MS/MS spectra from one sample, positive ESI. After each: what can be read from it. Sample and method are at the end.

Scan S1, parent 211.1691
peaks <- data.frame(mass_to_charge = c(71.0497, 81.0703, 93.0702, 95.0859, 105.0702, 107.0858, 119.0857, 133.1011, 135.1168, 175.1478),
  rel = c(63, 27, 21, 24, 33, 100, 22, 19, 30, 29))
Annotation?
Ion C13H23O2+, likely [M+H]+ of C13H22O2; structure open. RT 7.2 min.
Peaks: m/z 71.0497 C4H7O+ (loss of C9H16O) | m/z 81.0703 C6H9+ (loss of C7H14O2) | m/z 93.0702 C7H9+ (loss of C6H14O2) | m/z 95.0859 C7H11+ (loss of C6H12O2) | m/z 105.0702 C8H9+ (loss of C5H14O2) | m/z 107.0858 C8H11+ (loss of C5H12O2) | m/z 135.1168 C10H15+ (loss of C3H8O2) | m/z 175.1478 C13H19+ (loss of 2 H2O)
Structure candidates for C13H22O2 [M+H]+, most likely first: CC(=O)CCC=C(C)CCC(=O)C(C)C (in silico): 0.09 | C=C1CCC(O)C(C)(C)C1CCC(C)=O: 0.07 | 4-(4-hydroxy-2,6,6-trimethylcyclohexen-1-yl)butan-2-one, CC(=O)CCC1=C(C)CC(O)CC1(C)C: 0.04 | other: 0.80

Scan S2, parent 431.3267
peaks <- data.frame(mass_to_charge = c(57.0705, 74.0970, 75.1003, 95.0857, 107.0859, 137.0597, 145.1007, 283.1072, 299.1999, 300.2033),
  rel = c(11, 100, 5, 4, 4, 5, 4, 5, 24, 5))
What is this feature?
Fragments with one fitting formula: 74.0970 C4H12N+. Candidate ion formulas, none certain: C26H43N2O3+ (score 0.50, explains 63%). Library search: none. RT 6.9 min.

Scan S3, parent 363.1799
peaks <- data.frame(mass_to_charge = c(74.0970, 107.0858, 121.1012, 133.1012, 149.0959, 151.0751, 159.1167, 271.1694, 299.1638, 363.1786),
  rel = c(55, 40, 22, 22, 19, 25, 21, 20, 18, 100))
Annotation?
Neutral losses: CH2O2 + H2O to 299.1638. Fragments with one fitting formula: 107.0858 C8H11+, 74.0970 C4H12N+. No confident formula. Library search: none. RT 6.8 min.

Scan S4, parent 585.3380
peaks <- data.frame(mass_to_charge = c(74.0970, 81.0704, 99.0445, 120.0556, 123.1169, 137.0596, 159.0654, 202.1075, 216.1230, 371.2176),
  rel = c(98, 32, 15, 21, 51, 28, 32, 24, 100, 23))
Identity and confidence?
Fragments with one fitting formula: 159.0654 C7H11O4+, 123.1169 C9H15+, 120.0556 C6H6N3+, 99.0445 C5H7O2+, 81.0704 C6H9+, 74.0970 C4H12N+. Candidate ion formulas, none certain: C29H49N2O10+ (score 0.48, explains 84%). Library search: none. RT 6.9 min.

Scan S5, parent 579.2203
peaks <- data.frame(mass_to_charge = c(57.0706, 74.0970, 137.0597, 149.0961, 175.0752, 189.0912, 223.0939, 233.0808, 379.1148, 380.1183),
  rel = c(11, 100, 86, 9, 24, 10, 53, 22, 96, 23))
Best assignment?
The ion is C30H36NaO10+. Another ion of the same compound would help confirm this. RT 6.9 min.

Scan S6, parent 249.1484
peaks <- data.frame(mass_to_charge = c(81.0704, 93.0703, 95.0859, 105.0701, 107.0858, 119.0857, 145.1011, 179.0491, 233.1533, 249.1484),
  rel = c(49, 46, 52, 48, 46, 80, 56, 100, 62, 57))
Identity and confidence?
Ion C15H21O3+, likely [M+H]+ of C15H20O3; structure open. RT 6.9 min.
Peaks: m/z 81.0704 C6H9+ (loss of C9H12O3) | m/z 93.0703 C7H9+ (loss of C8H12O3) | m/z 95.0859 C7H11+ (loss of C8H10O3) | m/z 105.0701 C8H9+ (loss of C7H12O3) | m/z 107.0858 C8H11+ (loss of C7H10O3) | m/z 119.0857 C9H11+ (loss of C6H10O3) | m/z 249.1484 C15H21O3+ (precursor)

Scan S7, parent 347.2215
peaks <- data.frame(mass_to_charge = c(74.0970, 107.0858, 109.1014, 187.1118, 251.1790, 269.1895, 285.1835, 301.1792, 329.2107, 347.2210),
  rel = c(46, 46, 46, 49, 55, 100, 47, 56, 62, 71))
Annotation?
Ion C21H31O4+, likely [M+H]+ of C21H30O4; structure open. RT 7.1 min.
Peaks: m/z 107.0858 C8H11+ | m/z 109.1014 C8H13+ | m/z 187.1118 C13H15O+ (loss of C8H16O3) | m/z 251.1790 C19H23+ (loss of C2H8O4) | m/z 347.2210 C21H31O4+ (precursor)

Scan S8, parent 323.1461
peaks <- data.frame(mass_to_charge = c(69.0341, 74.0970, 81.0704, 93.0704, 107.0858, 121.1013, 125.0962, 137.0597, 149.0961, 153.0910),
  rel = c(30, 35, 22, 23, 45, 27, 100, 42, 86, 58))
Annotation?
Fragments with one fitting formula: 125.0962 C8H13O+, 107.0858 C8H11+, 93.0704 C7H9+, 81.0704 C6H9+, 74.0970 C4H12N+, 69.0341 C4H5O+. No confident formula. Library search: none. RT 6.8 min.

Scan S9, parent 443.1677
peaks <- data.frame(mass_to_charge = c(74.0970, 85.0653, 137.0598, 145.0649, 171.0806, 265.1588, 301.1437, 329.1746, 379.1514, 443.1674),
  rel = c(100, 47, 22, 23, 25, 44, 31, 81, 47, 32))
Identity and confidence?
Fragments with one fitting formula: 85.0653 C5H9O+, 74.0970 C4H12N+. No confident formula. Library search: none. RT 7.1 min.

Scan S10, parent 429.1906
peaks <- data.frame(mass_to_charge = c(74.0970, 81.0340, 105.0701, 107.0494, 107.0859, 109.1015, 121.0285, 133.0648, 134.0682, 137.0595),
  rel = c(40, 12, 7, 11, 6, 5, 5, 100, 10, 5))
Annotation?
Ion C24H29O7+, likely [M+H]+ of C24H28O7; structure open. RT 6.8 min.
Peaks: m/z 81.0340 C5H5O+ | m/z 105.0701 C8H9+ | m/z 107.0494 C7H7O+ | m/z 107.0859 C8H11+ | m/z 109.1015 C8H13+ | m/z 121.0285 C7H5O2+ | m/z 133.0648 C9H9O+ | m/z 137.0595 C8H9O2+

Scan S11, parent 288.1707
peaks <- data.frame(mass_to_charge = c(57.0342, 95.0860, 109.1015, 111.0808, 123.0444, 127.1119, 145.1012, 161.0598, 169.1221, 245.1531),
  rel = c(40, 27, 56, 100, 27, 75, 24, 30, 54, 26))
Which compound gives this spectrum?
Candidate ion formulas, none certain: C16H22N3O2+ (score 0.64, explains 88%). The first would be C16H21N3O2 as [M+H]+. Assuming C16H22N3O2+: fragment formulas: 169.1221 C10H17O2+, 161.0598 C10H9O2+, 127.1119 C8H15O+, 123.0444 C7H7O2+, 111.0808 C7H11O+, 109.1015 C8H13+, 95.0860 C7H11+, 57.0342 C3H5O+. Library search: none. RT 6.7 min.

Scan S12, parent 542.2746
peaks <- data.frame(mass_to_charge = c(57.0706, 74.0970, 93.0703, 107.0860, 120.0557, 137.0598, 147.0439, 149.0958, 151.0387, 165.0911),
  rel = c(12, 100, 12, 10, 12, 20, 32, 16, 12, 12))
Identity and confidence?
Fragments with one fitting formula: 120.0557 C6H6N3+, 107.0860 C8H11+, 93.0703 C7H9+, 74.0970 C4H12N+. No confident formula. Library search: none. RT 7.1 min.

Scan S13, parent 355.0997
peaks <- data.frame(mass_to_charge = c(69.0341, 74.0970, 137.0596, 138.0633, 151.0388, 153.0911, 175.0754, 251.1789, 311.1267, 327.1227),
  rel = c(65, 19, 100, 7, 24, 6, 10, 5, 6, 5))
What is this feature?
Tentative composition C14H20NaO9+. The call may need more than this one scan. RT 6.9 min.
Peaks: m/z 69.0341 C4H5O+ | m/z 137.0596 C8H9O2+ | m/z 151.0388 C8H7O3+ | m/z 153.0911 C9H13O2+ | m/z 175.0754 C11H11O2+ (loss of C3H9NaO7)

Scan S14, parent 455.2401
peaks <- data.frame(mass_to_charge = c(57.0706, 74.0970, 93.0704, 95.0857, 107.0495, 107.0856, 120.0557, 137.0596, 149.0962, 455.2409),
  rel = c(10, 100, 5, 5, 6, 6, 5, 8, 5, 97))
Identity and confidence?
Fragments with one fitting formula: 120.0557 C6H6N3+, 107.0856 C8H11+, 107.0495 C7H7O+, 95.0857 C7H11+, 93.0704 C7H9+, 74.0970 C4H12N+. Candidate ion formulas, none certain: C23H31N6O4+ (score 0.20, explains 86%). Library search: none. RT 7.0 min.

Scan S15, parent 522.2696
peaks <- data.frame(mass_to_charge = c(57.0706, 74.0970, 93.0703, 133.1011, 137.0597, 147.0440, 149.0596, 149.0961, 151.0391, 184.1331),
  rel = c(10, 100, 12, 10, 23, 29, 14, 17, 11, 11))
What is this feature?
Tentative composition C27H40NO9+. RT 6.8 min.
Peaks: m/z 57.0706 C4H9+ | m/z 93.0703 C7H9+ | m/z 137.0597 C8H9O2+ | m/z 147.0440 C9H7O2+ | m/z 149.0596 C9H9O2+ | m/z 151.0391 C8H7O3+ | m/z 184.1331 C10H18NO2+

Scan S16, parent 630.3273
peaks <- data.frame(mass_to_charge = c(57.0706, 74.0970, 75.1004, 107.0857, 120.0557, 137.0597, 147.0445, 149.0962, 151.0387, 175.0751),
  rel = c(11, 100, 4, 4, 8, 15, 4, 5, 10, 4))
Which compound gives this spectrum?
Fragments with one fitting formula: 120.0557 C6H6N3+, 74.0970 C4H12N+. No confident formula. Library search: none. RT 6.9 min.

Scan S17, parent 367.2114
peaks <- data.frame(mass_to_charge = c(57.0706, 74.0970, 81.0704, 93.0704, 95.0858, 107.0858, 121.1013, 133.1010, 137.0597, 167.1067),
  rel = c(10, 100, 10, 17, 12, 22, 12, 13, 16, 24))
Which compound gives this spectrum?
Ion C20H31O6+, likely [M+H]+ of C20H30O6; structure open. RT 6.9 min.
Peaks: m/z 57.0706 C4H9+ | m/z 81.0704 C6H9+ | m/z 93.0704 C7H9+ | m/z 95.0858 C7H11+ | m/z 107.0858 C8H11+ | m/z 137.0597 C8H9O2+ | m/z 167.1067 C10H15O2+

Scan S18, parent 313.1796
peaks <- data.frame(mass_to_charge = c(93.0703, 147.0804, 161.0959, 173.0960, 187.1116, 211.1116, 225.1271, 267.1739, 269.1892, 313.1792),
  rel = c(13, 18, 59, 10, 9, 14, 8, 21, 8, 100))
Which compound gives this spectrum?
Ion C20H25O3+, likely [M+H]+ of C20H24O3; structure open. RT 7.1 min.
Peaks: m/z 93.0703 C7H9+ | m/z 161.0959 C11H13O+ (loss of C9H12O2) | m/z 173.0960 C12H13O+ (loss of C8H12O2) | m/z 187.1116 C13H15O+ (loss of C7H10O2) | m/z 211.1116 C15H15O+ (loss of C5H10O2) | m/z 225.1271 C16H17O+ (loss of C4H8O2) | m/z 313.1792 C20H25O3+ (precursor)

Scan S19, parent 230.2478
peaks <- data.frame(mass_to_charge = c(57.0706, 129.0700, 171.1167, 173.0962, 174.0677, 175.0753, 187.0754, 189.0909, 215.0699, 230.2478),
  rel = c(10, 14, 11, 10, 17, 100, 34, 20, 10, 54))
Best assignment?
Tentative composition C14H32NO+. Much of the strong signal is not assigned to this ion. RT 6.9 min.

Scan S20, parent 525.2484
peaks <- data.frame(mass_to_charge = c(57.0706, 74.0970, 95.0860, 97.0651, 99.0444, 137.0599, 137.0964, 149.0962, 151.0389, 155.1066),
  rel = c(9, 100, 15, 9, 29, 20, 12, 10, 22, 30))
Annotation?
Fragments with one fitting formula: 155.1066 C9H15O2+, 151.0389 C8H7O3+, 137.0964 C9H13O+, 99.0444 C5H7O2+, 97.0651 C6H9O+, 95.0860 C7H11+, 74.0970 C4H12N+. No confident formula. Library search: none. RT 7.1 min.

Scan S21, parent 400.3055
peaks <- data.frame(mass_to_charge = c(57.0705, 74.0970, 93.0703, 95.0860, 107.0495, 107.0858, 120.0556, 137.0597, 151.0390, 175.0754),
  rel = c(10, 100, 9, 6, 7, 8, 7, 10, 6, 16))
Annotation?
Tentative composition C22H42NO5+. RT 6.9 min.
Peaks: m/z 57.0705 C4H9+ | m/z 74.0970 C4H12N+ | m/z 93.0703 C7H9+ | m/z 95.0860 C7H11+ | m/z 107.0495 C7H7O+ | m/z 107.0858 C8H11+ | m/z 137.0597 C8H9O2+ | m/z 151.0390 C8H7O3+ | m/z 175.0754 C11H11O2+

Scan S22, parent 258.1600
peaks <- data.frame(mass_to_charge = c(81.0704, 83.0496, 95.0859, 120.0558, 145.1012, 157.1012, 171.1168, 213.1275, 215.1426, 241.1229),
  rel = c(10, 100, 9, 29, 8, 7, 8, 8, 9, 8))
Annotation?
Candidate ion formulas, none certain: C15H20N3O+ (score 0.75, explains 80%). The first would be C15H19N3O as [M+H]+. Assuming C15H20N3O+: fragments: 171.1168 C13H15+, 157.1012 C12H13+, 120.0558 C6H6N3+, 95.0859 C7H11+, 83.0496 C5H7O+, 81.0704 C6H9+. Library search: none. RT 6.9 min.

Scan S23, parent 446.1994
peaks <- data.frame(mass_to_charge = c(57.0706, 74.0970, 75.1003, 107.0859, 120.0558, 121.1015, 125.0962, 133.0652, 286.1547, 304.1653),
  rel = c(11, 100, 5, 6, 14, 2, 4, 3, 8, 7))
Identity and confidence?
Fragments with one fitting formula: 120.0558 C6H6N3+, 107.0859 C8H11+, 74.0970 C4H12N+. No confident formula. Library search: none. RT 6.8 min.

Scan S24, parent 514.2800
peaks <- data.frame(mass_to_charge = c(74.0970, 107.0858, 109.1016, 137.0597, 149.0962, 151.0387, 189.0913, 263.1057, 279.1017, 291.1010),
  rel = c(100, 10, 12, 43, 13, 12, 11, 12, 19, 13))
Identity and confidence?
Fragments with one fitting formula: 109.1016 C8H13+, 107.0858 C8H11+, 74.0970 C4H12N+. No confident formula. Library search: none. RT 6.7 min.

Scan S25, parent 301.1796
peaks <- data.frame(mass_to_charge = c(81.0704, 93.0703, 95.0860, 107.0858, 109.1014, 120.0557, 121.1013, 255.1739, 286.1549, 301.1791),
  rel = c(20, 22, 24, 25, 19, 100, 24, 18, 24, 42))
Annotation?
The ion is C19H25O3+. RT 6.9 min.
Peaks: m/z 81.0704 C6H9+ | m/z 93.0703 C7H9+ | m/z 95.0860 C7H11+ | m/z 107.0858 C8H11+ (loss of C11H14O3) | m/z 109.1014 C8H13+ (loss of C11H12O3) | m/z 301.1791 C19H25O3+ (precursor)

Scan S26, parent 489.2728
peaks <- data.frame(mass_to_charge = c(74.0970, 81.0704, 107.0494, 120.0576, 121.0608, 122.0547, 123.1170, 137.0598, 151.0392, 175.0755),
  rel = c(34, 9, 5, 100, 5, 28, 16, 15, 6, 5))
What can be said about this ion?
Fragments with one fitting formula: 123.1170 C9H15+, 107.0494 C7H7O+, 81.0704 C6H9+, 74.0970 C4H12N+. No confident formula. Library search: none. RT 6.8 min.

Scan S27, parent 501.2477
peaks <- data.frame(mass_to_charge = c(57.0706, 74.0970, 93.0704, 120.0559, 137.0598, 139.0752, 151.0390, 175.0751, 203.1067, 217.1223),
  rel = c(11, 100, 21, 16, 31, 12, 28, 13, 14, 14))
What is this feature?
Tentative composition C28H37O8+. RT 7.0 min.
Peaks: m/z 57.0706 C4H9+ | m/z 93.0704 C7H9+ | m/z 137.0598 C8H9O2+ | m/z 139.0752 C8H11O2+ | m/z 151.0390 C8H7O3+ | m/z 175.0751 C11H11O2+ | m/z 203.1067 C13H15O2+ | m/z 217.1223 C14H17O2+

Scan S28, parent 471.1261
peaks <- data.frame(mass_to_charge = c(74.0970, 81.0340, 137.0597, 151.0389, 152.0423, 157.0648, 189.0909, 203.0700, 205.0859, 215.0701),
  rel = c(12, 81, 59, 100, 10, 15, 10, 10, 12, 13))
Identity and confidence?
Fragments with one fitting formula: 157.0648 C11H9O+, 151.0389 C8H7O3+, 81.0340 C5H5O+, 74.0970 C4H12N+. No confident formula. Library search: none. RT 6.8 min.

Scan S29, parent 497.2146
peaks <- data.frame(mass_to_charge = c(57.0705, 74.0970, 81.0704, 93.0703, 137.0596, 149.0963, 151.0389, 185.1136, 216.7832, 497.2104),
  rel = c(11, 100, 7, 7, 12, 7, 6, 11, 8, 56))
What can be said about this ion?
Fragments with one fitting formula: 151.0389 C8H7O3+, 93.0703 C7H9+, 81.0704 C6H9+, 74.0970 C4H12N+, 57.0705 C4H9+. No confident formula. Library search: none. RT 6.9 min.

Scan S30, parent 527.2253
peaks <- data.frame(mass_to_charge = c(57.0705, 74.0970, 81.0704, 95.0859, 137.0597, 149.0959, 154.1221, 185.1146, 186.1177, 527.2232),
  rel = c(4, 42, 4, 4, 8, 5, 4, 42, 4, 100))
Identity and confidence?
Fragments with one fitting formula: 95.0859 C7H11+, 81.0704 C6H9+, 74.0970 C4H12N+, 57.0705 C4H9+. No confident formula. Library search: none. RT 6.9 min.

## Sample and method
Source given for the study: environmental samples
Instrument: Q Exactive HF
Preparation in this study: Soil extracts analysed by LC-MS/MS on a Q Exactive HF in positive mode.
Setting: forest
Material: forest soil
Method: positive mode LC-MS/MS, Q Exactive HF
Project: Tuebingen Forest Soil Meta-Metabolome
